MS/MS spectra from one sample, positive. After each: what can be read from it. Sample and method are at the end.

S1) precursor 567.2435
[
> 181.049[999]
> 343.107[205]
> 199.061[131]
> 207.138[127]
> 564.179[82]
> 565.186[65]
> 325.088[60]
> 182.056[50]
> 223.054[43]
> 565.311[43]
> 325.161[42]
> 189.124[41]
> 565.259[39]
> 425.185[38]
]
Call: Best ion formula, uncertain: C28H39O12+. This scan alone may not settle the call. Estimated probability 0.82. RT = 188 s.
Peaks:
- 181.049: C9H9O4+
- 207.138: C13H19O2+

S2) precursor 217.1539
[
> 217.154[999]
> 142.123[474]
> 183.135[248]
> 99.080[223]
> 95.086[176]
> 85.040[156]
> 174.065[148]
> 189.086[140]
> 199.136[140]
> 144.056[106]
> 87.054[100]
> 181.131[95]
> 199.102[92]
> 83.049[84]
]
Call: Best ion formula, uncertain: C10H21N2O3+. This scan alone may not settle the call. RT = 165 s

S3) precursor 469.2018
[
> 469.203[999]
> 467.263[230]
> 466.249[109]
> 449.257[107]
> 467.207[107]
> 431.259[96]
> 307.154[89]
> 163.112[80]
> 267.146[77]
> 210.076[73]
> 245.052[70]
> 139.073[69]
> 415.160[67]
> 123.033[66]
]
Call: Unassigned. RT = 218 s

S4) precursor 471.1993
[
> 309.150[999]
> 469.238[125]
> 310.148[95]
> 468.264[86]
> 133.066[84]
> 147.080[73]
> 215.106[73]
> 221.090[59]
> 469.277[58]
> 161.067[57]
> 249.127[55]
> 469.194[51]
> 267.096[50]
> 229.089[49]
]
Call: Composition C26H31O8+; not identified further. This scan alone may not settle the call. RT = 227 s

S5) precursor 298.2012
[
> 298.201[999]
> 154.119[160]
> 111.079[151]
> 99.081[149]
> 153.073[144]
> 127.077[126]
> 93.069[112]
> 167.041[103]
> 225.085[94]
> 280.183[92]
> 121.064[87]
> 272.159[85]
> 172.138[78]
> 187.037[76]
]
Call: Best ion formula, uncertain: C16H28NO4+. RT = 217 s

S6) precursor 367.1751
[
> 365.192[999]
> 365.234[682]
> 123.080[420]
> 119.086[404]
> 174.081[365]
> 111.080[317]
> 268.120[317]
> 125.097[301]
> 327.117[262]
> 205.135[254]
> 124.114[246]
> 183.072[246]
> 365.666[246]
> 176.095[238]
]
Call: By mass alone: 123.080 C8H11O+, 111.080 C7H11O+. RT = 227 s

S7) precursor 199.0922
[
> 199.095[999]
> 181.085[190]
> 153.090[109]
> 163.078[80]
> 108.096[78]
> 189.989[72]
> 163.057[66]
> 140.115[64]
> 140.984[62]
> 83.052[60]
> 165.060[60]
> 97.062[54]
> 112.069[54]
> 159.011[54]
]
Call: No annotation. RT = 39 s

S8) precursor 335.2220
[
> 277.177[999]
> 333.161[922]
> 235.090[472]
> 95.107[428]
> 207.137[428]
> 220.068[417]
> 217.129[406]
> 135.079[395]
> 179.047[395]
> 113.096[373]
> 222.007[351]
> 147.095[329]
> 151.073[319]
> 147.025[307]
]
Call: Composition C20H31O4+; not identified further. RT = 226 s

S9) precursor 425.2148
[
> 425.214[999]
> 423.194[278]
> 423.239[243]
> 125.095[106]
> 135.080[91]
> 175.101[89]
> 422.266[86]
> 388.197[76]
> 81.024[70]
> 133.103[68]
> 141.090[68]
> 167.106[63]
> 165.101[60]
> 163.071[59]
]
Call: Unknown. RT = 225 s

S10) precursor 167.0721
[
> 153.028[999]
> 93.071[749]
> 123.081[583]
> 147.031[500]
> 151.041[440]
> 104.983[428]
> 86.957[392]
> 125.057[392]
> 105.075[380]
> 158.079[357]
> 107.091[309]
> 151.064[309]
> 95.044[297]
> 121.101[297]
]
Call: Losses from the precursor: CO2 to 123.081, C2H2O3 to 93.071. RT = 46 s

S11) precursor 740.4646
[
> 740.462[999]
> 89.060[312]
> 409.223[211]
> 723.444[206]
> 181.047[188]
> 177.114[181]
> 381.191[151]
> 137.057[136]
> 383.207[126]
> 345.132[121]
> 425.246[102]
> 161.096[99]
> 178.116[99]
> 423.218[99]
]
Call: Best ion formula, uncertain: C32H70NO17+. This scan alone may not settle the call. RT = 181 s

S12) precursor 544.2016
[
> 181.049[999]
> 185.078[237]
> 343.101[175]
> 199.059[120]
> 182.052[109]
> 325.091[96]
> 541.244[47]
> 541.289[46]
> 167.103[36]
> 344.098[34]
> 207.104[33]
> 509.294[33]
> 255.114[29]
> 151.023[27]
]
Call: [M+NH4]+ of C24H30O13; a weak lead is COc1cc(C(=O)OCC2OC(Oc3cc(OC)c(OC)c(OC)c3)C(O)C(O)C2O)cc(OC)c1O or something close to it. Class: Tannins. Estimated probability 0.52. RT = 188 s.
Peaks:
- 181.049: C9H9O4+
- 199.059: C9H11O5+
- 325.091: C15H17O8+
- 343.101: C15H19O9+
Ranked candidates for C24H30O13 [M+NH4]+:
- COc1cc(C(=O)OCC2OC(Oc3cc(OC)c(OC)c(OC)c3)C(O)C(O)C2O)cc(OC)c1O, p=38%
- something else, p=62%

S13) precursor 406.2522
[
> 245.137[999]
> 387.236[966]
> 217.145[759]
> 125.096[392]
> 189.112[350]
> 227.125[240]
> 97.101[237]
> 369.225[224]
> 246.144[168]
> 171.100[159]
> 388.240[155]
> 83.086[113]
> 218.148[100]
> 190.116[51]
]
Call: Best ion formula, uncertain: C20H37O8+. The selected precursor is its M+1 isotope peak. Estimated probability 0.62. RT = 238 s

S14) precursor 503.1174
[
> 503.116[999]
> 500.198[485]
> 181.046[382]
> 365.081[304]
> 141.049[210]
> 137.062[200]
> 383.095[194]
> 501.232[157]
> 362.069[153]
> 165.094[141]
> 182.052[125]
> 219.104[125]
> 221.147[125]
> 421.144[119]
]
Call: Unassigned. RT = 185 s

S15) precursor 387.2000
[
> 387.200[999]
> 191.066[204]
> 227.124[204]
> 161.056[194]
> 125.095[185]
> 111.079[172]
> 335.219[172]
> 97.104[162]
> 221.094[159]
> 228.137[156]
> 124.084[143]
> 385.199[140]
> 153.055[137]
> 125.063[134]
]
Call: Best ion formula, uncertain: C19H31O8+. Another ion of the same compound would help confirm this. Some main peaks are unassigned, so the spectrum may be mixed. RT = 223 s

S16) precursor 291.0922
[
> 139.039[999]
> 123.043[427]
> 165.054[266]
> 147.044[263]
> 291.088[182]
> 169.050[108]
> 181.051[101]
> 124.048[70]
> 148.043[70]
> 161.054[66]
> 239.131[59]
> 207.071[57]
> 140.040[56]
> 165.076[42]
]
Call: By mass alone: 169.050 C9H5N4+. RT = 95 s

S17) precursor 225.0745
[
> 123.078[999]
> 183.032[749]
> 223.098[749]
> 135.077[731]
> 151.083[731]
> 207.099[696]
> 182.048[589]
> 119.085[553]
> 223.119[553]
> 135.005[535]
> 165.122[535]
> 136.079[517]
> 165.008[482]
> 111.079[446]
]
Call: Best ion formula, uncertain: C11H13O5+. Possibly formed in the source. RT = 88 s

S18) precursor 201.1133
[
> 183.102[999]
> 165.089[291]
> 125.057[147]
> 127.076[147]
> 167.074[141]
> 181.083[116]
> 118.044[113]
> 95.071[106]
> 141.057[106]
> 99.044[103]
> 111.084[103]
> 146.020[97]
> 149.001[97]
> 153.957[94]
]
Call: Losses from the precursor: H2O to 183.102. By mass alone: 99.044 C5H7O2+. RT = 76 s

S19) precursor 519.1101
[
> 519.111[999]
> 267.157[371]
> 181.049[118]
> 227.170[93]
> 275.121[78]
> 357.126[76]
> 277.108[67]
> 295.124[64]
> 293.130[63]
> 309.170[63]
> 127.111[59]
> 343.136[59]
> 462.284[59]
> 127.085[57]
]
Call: Best ion formula, uncertain: C22H24NaO13+. This scan alone may not settle the call. RT = 167 s

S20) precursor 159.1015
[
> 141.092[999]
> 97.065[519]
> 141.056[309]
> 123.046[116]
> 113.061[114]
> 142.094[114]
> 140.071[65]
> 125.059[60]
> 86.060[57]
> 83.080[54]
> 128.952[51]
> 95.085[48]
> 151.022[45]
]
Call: C8H15O3+; most likely C8H14O3 as [M+H]+. No structure assigned. This scan alone may not settle the call. Estimated probability 0.92. RT = 33 s.
Peaks:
- 95.085: C7H11+ (CH2O2 + H2O lost)
- 97.065: C6H9O+ (C2H6O2 lost)
- 125.059: C7H9O2+ (CH6O lost)
- 141.092: C8H13O2+ (H2O lost)

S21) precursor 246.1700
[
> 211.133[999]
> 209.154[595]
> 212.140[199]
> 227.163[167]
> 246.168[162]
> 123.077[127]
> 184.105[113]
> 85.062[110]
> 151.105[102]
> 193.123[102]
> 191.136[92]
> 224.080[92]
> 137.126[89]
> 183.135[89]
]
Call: Best ion formula, uncertain: C12H24NO4+. RT = 156 s

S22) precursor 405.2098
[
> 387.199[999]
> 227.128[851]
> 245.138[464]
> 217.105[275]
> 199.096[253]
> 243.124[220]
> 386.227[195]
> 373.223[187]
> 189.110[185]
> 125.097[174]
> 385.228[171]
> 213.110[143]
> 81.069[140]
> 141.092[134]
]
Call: Best ion formula, uncertain: C19H33O9+. RT = 224 s.
Peaks:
- 81.069: C6H9+
- 199.096: C10H15O4+
- 227.128: C12H19O4+ (C7H14O5 lost)
- 245.138: C12H21O5+ (C7H12O4 lost)
- 387.199: C19H31O8+ (H2O lost)

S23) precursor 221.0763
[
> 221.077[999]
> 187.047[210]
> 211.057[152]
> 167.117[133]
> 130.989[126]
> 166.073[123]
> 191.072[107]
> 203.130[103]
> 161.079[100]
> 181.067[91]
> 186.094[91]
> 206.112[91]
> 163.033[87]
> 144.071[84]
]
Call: Unknown. RT = 107 s

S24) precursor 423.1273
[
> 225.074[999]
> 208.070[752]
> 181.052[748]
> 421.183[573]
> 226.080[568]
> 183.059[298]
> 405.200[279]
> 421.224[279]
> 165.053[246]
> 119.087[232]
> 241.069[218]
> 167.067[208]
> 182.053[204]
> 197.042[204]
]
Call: Best ion formula, uncertain: C20H23O10+. This scan alone may not settle the call. RT = 181 s

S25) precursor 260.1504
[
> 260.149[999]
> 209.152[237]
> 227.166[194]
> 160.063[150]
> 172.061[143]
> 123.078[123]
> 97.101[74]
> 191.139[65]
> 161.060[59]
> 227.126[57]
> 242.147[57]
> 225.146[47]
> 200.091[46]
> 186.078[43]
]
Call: Best ion formula, uncertain: C13H18N5O+. This scan alone may not settle the call. RT = 168 s

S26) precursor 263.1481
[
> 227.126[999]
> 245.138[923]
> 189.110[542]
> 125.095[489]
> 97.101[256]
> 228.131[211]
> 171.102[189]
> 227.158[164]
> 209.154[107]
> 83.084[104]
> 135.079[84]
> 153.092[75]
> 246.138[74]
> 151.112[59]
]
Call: Best ion formula, uncertain: C12H23O6+. This scan alone may not settle the call. RT = 169 s

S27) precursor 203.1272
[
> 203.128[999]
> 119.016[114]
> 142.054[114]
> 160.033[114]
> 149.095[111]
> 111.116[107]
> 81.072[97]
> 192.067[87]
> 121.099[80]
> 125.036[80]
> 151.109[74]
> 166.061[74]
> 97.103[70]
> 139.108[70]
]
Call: Composition C10H19O4+; not identified further. This scan alone may not settle the call. RT = 201 s

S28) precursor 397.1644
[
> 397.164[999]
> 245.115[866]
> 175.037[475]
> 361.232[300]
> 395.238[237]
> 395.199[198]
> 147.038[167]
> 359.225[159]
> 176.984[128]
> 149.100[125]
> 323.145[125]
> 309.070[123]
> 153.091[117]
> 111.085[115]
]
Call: Best ion formula, uncertain: C23H25O6+. This scan alone may not settle the call. RT = 245 s

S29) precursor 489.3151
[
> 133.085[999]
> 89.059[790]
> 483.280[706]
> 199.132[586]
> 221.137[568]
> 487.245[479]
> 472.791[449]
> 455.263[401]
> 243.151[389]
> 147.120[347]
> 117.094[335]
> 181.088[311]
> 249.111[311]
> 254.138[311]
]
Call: By mass alone: 89.059 C4H9O2+. RT = 196 s
